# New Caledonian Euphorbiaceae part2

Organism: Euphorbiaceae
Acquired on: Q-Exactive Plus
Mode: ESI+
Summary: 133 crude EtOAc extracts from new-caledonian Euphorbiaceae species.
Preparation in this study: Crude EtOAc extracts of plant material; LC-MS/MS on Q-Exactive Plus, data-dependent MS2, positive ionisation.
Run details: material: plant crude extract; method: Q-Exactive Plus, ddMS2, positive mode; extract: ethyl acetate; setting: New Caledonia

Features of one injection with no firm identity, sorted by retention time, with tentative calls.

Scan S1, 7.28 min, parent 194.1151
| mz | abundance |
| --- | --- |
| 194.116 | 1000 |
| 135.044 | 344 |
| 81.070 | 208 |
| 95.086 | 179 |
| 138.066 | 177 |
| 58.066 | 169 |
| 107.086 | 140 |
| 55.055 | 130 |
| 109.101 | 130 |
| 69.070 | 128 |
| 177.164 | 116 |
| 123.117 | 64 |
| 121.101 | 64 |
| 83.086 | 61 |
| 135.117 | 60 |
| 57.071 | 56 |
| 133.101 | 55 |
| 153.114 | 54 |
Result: Small ions: 153.114 C7H13N4+, 123.117 C9H15+, 109.101 C8H13+, 95.086 C7H11+, 83.086 C6H11+, 81.070 C6H9+, 69.070 C5H9+, 58.066 C3H8N+, 55.055 C4H7+.

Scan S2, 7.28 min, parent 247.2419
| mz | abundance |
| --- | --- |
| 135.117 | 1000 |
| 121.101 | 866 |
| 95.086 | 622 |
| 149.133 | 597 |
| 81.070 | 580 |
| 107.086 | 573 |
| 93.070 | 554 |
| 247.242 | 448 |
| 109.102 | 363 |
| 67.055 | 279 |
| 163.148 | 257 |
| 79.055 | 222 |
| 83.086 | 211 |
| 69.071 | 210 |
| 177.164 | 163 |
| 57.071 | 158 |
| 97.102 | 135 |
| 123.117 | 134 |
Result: Small ions: 163.148 C12H19+, 149.133 C11H17+, 135.117 C10H15+, 123.117 C9H15+, 121.101 C9H13+, 109.102 C8H13+, 107.086 C8H11+, 97.102 C7H13+, 95.086 C7H11+, 93.070 C7H9+, 83.086 C6H11+, 81.070 C6H9+, 79.055 C6H7+.

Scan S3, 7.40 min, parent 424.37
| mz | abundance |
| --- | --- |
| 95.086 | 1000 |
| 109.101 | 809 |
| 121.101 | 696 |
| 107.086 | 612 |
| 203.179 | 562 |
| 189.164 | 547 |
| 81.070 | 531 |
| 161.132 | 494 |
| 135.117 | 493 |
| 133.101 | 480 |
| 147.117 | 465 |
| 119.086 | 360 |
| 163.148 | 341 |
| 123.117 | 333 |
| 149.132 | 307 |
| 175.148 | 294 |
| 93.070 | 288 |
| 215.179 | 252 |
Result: Small ions: 163.148 C12H19+, 161.132 C12H17+, 149.132 C11H17+, 147.117 C11H15+, 135.117 C10H15+, 133.101 C10H13+, 123.117 C9H15+, 121.101 C9H13+, 119.086 C9H11+, 109.101 C8H13+, 107.086 C8H11+, 95.086 C7H11+, 93.070 C7H9+, 81.070 C6H9+.

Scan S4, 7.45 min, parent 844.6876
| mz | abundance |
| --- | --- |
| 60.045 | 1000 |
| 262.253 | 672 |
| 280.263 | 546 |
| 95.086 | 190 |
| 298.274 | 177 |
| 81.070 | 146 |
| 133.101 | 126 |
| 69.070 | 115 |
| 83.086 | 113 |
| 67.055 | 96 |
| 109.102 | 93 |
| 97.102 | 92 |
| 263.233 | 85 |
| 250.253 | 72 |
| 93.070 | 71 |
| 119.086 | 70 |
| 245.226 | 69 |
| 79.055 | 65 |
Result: Small ions: 133.101 C10H13+, 119.086 C9H11+, 109.102 C8H13+, 97.102 C7H13+, 95.086 C7H11+, 93.070 C7H9+, 83.086 C6H11+, 81.070 C6H9+, 79.055 C6H7+, 69.070 C5H9+.

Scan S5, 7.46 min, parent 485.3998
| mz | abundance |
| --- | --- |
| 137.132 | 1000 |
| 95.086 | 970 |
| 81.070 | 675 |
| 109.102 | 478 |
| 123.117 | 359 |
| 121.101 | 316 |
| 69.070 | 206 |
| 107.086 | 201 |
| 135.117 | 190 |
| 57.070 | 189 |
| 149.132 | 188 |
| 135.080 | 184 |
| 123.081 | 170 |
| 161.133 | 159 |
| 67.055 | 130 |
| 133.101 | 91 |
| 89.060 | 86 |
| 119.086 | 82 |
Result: Small ions: 161.133 C12H17+, 149.132 C11H17+, 137.132 C10H17+, 135.117 C10H15+, 135.080 C9H11O+, 133.101 C10H13+, 123.117 C9H15+, 123.081 C8H11O+, 121.101 C9H13+, 119.086 C9H11+, 109.102 C8H13+, 107.086 C8H11+, 95.086 C7H11+, 89.060 C4H9O2+, 81.070 C6H9+, 69.070 C5H9+, 57.070 C4H9+.

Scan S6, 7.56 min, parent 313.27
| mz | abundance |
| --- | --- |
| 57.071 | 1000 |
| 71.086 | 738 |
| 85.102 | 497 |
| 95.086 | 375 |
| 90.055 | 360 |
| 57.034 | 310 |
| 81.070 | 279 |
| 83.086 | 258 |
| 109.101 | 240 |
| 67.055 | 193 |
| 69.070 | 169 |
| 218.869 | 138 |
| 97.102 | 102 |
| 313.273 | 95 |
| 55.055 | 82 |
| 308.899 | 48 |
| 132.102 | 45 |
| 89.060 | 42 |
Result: Small ions: 109.101 C8H13+, 97.102 C7H13+, 95.086 C7H11+, 90.055 C3H8NO2+, 85.102 C6H13+, 83.086 C6H11+, 81.070 C6H9+, 71.086 C5H11+, 69.070 C5H9+.

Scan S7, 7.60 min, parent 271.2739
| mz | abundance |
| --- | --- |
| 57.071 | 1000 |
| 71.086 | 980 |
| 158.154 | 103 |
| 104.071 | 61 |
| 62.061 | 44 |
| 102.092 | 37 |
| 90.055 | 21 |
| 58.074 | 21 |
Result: Small ions: 158.154 C9H20NO+, 71.086 C5H11+.

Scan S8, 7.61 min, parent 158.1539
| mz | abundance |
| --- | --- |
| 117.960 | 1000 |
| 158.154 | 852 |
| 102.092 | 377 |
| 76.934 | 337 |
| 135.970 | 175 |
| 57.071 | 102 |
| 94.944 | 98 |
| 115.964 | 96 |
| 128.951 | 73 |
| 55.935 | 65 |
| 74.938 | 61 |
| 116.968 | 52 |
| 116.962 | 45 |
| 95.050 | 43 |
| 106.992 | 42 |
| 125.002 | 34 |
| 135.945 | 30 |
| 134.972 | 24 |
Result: Small ions: 102.092 C5H12NO+.
